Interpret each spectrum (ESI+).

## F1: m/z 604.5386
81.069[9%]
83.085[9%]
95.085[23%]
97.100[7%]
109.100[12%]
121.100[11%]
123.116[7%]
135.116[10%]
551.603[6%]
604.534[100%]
Best ion formula, uncertain: C39H71O4+. Retention time: 898 s. Collision energy 27.

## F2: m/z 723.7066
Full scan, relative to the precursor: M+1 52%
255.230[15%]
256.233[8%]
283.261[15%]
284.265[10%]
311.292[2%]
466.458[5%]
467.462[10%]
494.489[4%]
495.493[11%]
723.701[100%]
Candidate ion formulas, none certain: C50H91O2+ 0.25. Retention time: 900 s. Collision energy 27.

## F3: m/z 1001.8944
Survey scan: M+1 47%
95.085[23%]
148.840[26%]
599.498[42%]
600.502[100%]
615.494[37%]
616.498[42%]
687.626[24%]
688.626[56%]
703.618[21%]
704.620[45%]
Best ion formula, uncertain: C63H118NO7+. What was isolated is the M+1 isotope of that ion. Retention time: 903 s. Collision energy 27.

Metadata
Sample origin: Helicoverpa armigera
Acquired on: Thermo Fusion Tribrid Orbitrap
Treatment: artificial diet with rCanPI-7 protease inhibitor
Method: positive mode
Material: whole larvae
Time: early response (0.5-6 h)
Medium: artificial diet
This injection: sample source: Early
Project: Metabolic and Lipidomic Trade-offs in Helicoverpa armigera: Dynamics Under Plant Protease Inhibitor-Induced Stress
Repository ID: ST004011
